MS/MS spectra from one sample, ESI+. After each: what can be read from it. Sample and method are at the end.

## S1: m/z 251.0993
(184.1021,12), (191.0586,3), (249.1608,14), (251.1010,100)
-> Tentative composition C10H16N2NaO4+. This scan alone may not settle the call. RT = 88 s

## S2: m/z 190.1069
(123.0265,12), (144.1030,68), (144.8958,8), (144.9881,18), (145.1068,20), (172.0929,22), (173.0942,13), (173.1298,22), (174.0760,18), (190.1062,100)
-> Composition C8H16NO4+; not identified further. This scan alone may not settle the call. RT = 109 s

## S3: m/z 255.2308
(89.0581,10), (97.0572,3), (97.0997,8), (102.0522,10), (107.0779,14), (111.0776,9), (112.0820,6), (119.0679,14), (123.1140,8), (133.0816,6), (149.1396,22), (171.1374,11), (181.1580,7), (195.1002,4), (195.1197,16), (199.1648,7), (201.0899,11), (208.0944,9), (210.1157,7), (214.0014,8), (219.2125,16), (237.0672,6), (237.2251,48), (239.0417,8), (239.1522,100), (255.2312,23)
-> Ion C16H31O2+, likely [M+H]+ of C16H30O2; structure open. Much of the strong signal is not assigned to this ion. RT = 109 s

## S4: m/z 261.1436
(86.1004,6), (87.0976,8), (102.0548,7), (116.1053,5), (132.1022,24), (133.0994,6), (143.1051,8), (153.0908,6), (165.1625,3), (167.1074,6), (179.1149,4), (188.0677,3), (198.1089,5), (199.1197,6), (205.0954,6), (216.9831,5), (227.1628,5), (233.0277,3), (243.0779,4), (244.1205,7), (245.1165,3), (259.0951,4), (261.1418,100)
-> Composition C11H21N2O5+; not identified further. This scan alone may not settle the call. RT = 85 s

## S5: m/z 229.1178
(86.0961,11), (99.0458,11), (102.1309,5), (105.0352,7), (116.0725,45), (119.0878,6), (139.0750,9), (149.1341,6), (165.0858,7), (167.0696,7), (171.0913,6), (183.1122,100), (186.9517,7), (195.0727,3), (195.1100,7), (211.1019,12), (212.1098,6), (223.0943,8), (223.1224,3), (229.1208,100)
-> Neutral losses: CH2O2 to 183.1122. Low-mass fragments fit 86.0961 C5H12N+. RT = 89 s

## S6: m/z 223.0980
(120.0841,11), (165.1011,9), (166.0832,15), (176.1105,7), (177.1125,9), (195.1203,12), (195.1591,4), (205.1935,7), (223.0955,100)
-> Tentative composition C12H15O4+. This scan alone may not settle the call. RT = 82 s

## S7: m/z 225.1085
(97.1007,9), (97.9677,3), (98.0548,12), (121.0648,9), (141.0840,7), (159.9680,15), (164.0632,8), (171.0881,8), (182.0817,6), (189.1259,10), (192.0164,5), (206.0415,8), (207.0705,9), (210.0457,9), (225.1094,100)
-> Tentative composition C10H18NaO4+. This scan alone may not settle the call. RT = 101 s

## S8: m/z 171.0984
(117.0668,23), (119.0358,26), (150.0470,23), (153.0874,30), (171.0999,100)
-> Ion C7H16NaO3+, likely [M+Na]+ of C7H16O3; structure open. This scan alone may not settle the call. RT = 113 s.
Possible structures for C7H16O3 [M+Na]+ (probability): 0.29 1-ethoxy-2-(2-methoxyethoxy)ethane, CCOCCOCCOC; 0.03 3-(2-ethoxyethoxy)propan-1-ol, CCOCCOCCCO; 0.68 something else
Peak assignments: 153.0874 = C7H14NaO2+ (loss of H2O); 171.0999 = C7H16NaO3+ (precursor)

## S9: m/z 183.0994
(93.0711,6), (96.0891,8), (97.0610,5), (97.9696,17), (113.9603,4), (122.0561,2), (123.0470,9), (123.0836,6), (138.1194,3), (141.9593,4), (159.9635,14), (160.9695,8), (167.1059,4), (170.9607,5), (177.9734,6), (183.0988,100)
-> Tentative composition C6H11N6O+. This scan alone may not settle the call. RT = 85 s

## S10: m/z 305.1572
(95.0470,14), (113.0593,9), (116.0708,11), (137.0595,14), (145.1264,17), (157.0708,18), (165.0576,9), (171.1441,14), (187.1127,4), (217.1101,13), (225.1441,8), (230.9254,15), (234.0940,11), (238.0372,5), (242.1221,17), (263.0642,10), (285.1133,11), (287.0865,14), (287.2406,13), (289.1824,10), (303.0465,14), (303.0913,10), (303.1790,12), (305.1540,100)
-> Tentative composition C12H26NaO7+. This ion alone may not settle the call. Much of the strong signal is not assigned to this ion. RT = 109 s

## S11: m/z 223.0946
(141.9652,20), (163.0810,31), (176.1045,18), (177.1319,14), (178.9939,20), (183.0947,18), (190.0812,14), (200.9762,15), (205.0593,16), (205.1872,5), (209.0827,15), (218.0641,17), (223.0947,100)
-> Tentative composition C10H16NaO4+. This scan alone may not settle the call. Much of the strong signal is not assigned to this ion. RT = 94 s

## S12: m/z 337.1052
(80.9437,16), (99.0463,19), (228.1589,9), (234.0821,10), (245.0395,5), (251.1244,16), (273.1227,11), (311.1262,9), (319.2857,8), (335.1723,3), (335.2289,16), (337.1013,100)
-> Tentative composition C18H18NaO5+. This ion alone may not settle the call. RT = 89 s

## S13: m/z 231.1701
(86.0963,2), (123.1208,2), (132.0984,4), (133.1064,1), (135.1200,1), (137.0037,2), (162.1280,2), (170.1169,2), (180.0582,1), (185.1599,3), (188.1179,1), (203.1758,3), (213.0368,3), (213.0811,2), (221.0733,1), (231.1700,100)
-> Composition C11H23N2O3+; not identified further. This scan alone may not settle the call. RT = 105 s

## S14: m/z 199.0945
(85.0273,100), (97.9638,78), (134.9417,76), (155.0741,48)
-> Tentative composition C10H15O4+. This scan alone may not settle the call. Much of the strong signal is not assigned to this ion. RT = 103 s

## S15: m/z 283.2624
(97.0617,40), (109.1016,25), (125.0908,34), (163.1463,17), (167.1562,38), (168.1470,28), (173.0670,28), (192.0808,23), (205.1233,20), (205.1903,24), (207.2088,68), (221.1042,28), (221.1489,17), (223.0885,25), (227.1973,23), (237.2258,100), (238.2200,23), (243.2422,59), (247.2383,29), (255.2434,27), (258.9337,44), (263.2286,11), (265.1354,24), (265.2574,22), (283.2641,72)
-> Tentative composition C18H35O2+. This scan alone may not settle the call. Much of the strong signal is not assigned to this ion. RT = 96 s

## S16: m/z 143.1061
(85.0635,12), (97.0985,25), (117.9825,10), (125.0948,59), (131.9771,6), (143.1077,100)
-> Ion C8H15O2+, likely [M+H]+ of C8H14O2; structure open. RT = 91 s.
Possible structures for C8H14O2 [M+H]+ (probability): 0.30 CCCC1CCCC(=O)O1; 0.08 2,2,4,4-tetramethyloxolan-3-one, CC1(C)COC(C)(C)C1=O; 0.06 gamma-Octanolactone, CCCCC1CCC(=O)O1; 0.56 something else
Peak assignments: 85.0635 = C5H9O+ (loss of C3H6O); 125.0948 = C8H13O+ (loss of H2O); 143.1077 = C8H15O2+ (precursor)

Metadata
Sample origin: Homo sapiens
Instrument: maXis
Preparation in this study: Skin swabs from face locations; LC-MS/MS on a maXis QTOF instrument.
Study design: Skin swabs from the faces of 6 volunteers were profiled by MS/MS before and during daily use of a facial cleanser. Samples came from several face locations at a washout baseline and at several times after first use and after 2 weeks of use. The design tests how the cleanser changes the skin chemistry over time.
Time: day 1, 24 hours after first use
Material: facial skin swab
Treatment: Colgate facial cleanser
Study: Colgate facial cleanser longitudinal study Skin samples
Keywords: Facial cleanser, skin, temporal
